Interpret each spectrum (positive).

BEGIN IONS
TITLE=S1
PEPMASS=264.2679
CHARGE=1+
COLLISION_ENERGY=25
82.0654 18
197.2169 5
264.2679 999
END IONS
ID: The ion is C18H34N+. A better scan would help confirm this. RT = 14.3 min.
Assigned peaks: m/z 82.0654 C5H8N+; m/z 264.2679 C18H34N+ (precursor)

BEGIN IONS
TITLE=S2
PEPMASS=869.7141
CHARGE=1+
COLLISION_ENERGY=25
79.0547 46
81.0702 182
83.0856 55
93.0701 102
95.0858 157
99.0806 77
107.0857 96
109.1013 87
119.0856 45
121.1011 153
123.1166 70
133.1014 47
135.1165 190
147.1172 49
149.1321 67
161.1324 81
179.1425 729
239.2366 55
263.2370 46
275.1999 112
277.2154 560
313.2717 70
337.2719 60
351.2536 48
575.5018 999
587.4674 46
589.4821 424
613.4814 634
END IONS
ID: Low-mass fragments fit 161.1324 C12H17+, 149.1321 C11H17+, 135.1165 C10H15+, 123.1166 C9H15+, 121.1011 C9H13+, 109.1013 C8H13+, 107.0857 C8H11+, 99.0806 C6H11O+, 95.0858 C7H11+, 93.0701 C7H9+, 83.0856 C6H11+, 81.0702 C6H9+. RT = 14.2 min

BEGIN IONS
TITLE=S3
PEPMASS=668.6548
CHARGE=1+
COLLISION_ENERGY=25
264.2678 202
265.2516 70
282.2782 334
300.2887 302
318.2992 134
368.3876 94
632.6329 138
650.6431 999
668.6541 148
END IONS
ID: Tentatively the lipid Cer 42:0;O3 (C42H85NO4, [M+H]+). The call may need more than this one scan. RT = 13.8 min.
Assigned peaks: m/z 632.6329 C42H82NO2+; m/z 650.6431 C42H84NO3+; m/z 668.6541 C42H86NO4+ (precursor)

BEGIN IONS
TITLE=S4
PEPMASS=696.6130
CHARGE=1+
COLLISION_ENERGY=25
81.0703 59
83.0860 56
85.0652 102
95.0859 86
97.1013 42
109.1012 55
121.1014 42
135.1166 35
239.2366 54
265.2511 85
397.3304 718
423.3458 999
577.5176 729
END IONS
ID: The ion is C42H82NO6+. Class: Glycerolipids. RT = 13.9 min.
Assigned peaks: m/z 81.0703 C6H9+; m/z 83.0860 C6H11+; m/z 85.0652 C5H9O+; m/z 95.0859 C7H11+; m/z 97.1013 C7H13+; m/z 109.1012 C8H13+; m/z 121.1014 C9H13+; m/z 239.2366 C16H31O+; m/z 397.3304 C24H45O4+; m/z 577.5176 C37H69O4+

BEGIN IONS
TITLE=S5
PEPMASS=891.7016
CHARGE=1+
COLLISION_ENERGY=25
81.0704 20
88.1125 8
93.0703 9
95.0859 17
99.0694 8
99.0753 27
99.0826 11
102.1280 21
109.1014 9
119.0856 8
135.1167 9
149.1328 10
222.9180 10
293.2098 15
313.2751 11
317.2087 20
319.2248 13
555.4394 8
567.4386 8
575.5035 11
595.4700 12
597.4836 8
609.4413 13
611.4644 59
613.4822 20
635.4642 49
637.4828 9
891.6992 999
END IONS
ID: Low-mass fragments fit 149.1328 C11H17+, 135.1167 C10H15+, 119.0856 C9H11+, 109.1014 C8H13+, 102.1280 C6H16N+, 95.0859 C7H11+, 93.0703 C7H9+, 88.1125 C5H14N+, 81.0704 C6H9+. RT = 13.5 min

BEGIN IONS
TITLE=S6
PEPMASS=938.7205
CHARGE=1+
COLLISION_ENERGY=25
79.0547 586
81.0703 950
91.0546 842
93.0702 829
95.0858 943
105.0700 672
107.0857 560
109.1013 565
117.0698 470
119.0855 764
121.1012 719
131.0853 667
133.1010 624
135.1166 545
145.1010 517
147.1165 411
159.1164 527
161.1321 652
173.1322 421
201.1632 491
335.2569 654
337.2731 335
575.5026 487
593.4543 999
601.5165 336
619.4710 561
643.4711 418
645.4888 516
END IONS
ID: The ion is C61H96NO6+. Class: Glycerolipids. RT = 14.0 min.
Assigned peaks: m/z 79.0547 C6H7+; m/z 81.0703 C6H9+; m/z 91.0546 C7H7+; m/z 93.0702 C7H9+; m/z 95.0858 C7H11+; m/z 105.0700 C8H9+; m/z 107.0857 C8H11+; m/z 109.1013 C8H13+; m/z 117.0698 C9H9+; m/z 119.0855 C9H11+; m/z 121.1012 C9H13+; m/z 131.0853 C10H11+; m/z 133.1010 C10H13+; m/z 135.1166 C10H15+; m/z 145.1010 C11H13+; m/z 147.1165 C11H15+; m/z 159.1164 C12H15+; m/z 161.1321 C12H17+; m/z 173.1322 C13H17+; m/z 337.2731 C21H37O3+; m/z 575.5026 C37H67O4+; m/z 619.4710 C41H63O4+; m/z 643.4711 C43H63O4+; m/z 645.4888 C43H65O4+

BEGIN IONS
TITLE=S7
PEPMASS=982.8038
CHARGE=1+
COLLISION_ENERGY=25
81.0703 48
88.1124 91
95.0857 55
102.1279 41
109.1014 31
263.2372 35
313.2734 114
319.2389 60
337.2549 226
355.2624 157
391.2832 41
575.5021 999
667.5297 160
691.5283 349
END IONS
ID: Low-mass fragments fit 95.0857 C7H11+, 88.1124 C5H14N+. RT = 13.7 min

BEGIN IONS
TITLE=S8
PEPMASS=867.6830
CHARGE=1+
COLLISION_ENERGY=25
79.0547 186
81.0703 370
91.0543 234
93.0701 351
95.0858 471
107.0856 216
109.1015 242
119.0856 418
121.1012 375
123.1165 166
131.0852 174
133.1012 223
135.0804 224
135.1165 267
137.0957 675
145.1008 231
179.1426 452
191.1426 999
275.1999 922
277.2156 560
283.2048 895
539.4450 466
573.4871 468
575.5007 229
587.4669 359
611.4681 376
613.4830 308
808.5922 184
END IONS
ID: Low-mass fragments fit 145.1008 C11H13+, 135.1165 C10H15+, 133.1012 C10H13+, 131.0852 C10H11+, 123.1165 C9H15+, 121.1012 C9H13+, 119.0856 C9H11+, 109.1015 C8H13+, 107.0856 C8H11+, 95.0858 C7H11+, 93.0701 C7H9+, 91.0543 C7H7+, 81.0703 C6H9+, 79.0547 C6H7+. RT = 13.6 min

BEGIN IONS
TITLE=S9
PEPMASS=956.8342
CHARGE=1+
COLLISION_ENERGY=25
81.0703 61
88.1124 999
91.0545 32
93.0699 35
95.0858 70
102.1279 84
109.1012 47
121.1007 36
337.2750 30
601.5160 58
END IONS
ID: Low-mass fragments fit 102.1279 C6H16N+, 95.0858 C7H11+, 88.1124 C5H14N+, 81.0703 C6H9+. RT = 14.2 min

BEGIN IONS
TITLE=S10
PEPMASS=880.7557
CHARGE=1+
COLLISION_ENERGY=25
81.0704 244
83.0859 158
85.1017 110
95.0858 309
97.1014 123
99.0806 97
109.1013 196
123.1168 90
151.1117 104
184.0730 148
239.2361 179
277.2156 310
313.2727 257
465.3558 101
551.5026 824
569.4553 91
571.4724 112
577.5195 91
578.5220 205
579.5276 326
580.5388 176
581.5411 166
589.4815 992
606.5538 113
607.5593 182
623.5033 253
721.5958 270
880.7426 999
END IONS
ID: Low-mass fragments fit 123.1168 C9H15+, 109.1013 C8H13+, 99.0806 C6H11O+, 97.1014 C7H13+, 95.0858 C7H11+, 85.1017 C6H13+, 83.0859 C6H11+, 81.0704 C6H9+. RT = 13.6 min

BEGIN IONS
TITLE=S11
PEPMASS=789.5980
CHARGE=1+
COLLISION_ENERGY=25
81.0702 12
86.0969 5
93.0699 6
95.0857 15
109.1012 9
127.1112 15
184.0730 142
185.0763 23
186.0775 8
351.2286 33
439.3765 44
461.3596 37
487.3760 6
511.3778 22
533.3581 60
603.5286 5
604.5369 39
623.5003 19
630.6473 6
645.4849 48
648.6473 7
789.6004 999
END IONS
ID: Low-mass fragments fit 109.1012 C8H13+, 95.0857 C7H11+, 81.0702 C6H9+. RT = 13.8 min

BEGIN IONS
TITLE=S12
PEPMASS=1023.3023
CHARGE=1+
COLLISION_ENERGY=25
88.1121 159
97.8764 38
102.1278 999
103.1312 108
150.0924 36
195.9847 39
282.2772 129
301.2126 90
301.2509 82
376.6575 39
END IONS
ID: Low-mass fragments fit 102.1278 C6H16N+, 88.1121 C5H14N+. RT = 14.1 min

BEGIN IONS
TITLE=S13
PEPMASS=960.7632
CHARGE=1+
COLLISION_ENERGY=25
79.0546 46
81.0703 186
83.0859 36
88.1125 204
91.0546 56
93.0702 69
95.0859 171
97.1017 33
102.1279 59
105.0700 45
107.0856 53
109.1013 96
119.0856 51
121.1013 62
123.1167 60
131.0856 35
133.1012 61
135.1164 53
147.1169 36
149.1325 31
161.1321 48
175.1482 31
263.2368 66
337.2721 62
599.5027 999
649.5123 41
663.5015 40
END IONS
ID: Tentative composition C61H102NO7+. RT = 14.5 min.
Assigned peaks: m/z 79.0546 C6H7+; m/z 81.0703 C6H9+; m/z 91.0546 C7H7+; m/z 93.0702 C7H9+; m/z 95.0859 C7H11+; m/z 105.0700 C8H9+; m/z 107.0856 C8H11+; m/z 109.1013 C8H13+; m/z 119.0856 C9H11+; m/z 121.1013 C9H13+; m/z 123.1167 C9H15+; m/z 133.1012 C10H13+; m/z 135.1164 C10H15+; m/z 161.1321 C12H17+; m/z 263.2368 C18H31O+; m/z 599.5027 C39H67O4+

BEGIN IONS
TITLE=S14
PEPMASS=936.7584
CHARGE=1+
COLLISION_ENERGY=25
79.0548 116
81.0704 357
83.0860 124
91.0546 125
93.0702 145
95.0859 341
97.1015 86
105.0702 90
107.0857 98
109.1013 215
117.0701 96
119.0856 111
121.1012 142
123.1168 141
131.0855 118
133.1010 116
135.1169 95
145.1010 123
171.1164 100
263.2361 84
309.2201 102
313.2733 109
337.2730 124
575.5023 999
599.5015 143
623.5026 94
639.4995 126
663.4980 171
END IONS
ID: Tentative composition C59H102NO7+. RT = 14.5 min.
Assigned peaks: m/z 79.0548 C6H7+; m/z 81.0704 C6H9+; m/z 83.0860 C6H11+; m/z 91.0546 C7H7+; m/z 93.0702 C7H9+; m/z 95.0859 C7H11+; m/z 97.1015 C7H13+; m/z 105.0702 C8H9+; m/z 107.0857 C8H11+; m/z 109.1013 C8H13+; m/z 117.0701 C9H9+; m/z 119.0856 C9H11+; m/z 121.1012 C9H13+; m/z 123.1168 C9H15+; m/z 131.0855 C10H11+; m/z 133.1010 C10H13+; m/z 135.1169 C10H15+; m/z 145.1010 C11H13+; m/z 171.1164 C13H15+; m/z 313.2733 C19H37O3+; m/z 337.2730 C21H37O3+; m/z 575.5023 C37H67O4+; m/z 623.5026 C41H67O4+; m/z 639.4995 C41H67O5+; m/z 663.4980 C43H67O5+

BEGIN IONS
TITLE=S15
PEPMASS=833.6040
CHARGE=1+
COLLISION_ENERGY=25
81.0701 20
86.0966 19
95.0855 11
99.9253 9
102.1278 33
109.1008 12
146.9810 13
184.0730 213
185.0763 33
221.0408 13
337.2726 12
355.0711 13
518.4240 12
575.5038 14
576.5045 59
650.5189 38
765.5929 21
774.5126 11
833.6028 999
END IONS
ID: Low-mass fragments fit 109.1008 C8H13+, 102.1278 C6H16N+, 95.0855 C7H11+, 86.0966 C5H12N+, 81.0701 C6H9+. RT = 14.2 min

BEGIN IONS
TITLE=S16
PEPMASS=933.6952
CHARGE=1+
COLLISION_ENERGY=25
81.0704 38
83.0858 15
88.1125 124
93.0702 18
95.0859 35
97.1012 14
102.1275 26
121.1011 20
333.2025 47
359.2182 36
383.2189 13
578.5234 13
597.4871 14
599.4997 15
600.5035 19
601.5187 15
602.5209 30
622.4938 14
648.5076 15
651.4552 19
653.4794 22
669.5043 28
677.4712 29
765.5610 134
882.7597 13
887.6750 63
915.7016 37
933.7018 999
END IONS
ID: Low-mass fragments fit 121.1011 C9H13+, 102.1275 C6H16N+, 97.1012 C7H13+, 95.0859 C7H11+, 93.0702 C7H9+, 88.1125 C5H14N+, 83.0858 C6H11+, 81.0704 C6H9+. RT = 14.3 min

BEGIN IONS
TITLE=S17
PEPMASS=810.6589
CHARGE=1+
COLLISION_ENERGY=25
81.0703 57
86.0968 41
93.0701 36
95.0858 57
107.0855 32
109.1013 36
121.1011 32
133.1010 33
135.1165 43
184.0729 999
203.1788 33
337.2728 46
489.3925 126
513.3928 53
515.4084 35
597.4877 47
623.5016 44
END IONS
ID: Low-mass fragments fit 95.0858 C7H11+, 81.0703 C6H9+. RT = 13.7 min

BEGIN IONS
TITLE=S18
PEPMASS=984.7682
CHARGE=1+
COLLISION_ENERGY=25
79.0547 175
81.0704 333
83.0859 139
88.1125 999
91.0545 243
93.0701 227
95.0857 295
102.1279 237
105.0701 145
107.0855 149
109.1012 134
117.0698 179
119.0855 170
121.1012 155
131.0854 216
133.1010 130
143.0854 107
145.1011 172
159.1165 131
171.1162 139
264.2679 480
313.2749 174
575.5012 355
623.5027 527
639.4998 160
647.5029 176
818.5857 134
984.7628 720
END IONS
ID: Low-mass fragments fit 159.1165 C12H15+, 145.1011 C11H13+, 143.0854 C11H11+, 133.1010 C10H13+, 131.0854 C10H11+, 121.1012 C9H13+, 119.0855 C9H11+, 117.0698 C9H9+, 109.1012 C8H13+, 107.0855 C8H11+, 105.0701 C8H9+, 102.1279 C6H16N+, 95.0857 C7H11+, 93.0701 C7H9+, 91.0545 C7H7+, 88.1125 C5H14N+, 83.0859 C6H11+, 81.0704 C6H9+, 79.0547 C6H7+. RT = 14.0 min

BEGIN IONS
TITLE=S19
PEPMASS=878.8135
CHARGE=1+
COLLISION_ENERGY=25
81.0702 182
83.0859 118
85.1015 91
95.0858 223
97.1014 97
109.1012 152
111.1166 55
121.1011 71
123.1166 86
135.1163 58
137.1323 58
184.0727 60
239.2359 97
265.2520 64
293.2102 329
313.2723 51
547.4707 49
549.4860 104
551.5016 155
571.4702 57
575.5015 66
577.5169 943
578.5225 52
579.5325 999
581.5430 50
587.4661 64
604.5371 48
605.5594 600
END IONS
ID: The ion is C55H108NO6+. A better scan would help confirm this. RT = 13.6 min

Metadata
Species: Mus musculus
Acquired on: Thermo Q Exactive Plus Orbitrap
Treatment: 24 h fasting then N-acetylcysteine
Time: 3 h NAC
Method: positive mode, reversed phase C18
Material: liver
Genotype: wild type
Sample: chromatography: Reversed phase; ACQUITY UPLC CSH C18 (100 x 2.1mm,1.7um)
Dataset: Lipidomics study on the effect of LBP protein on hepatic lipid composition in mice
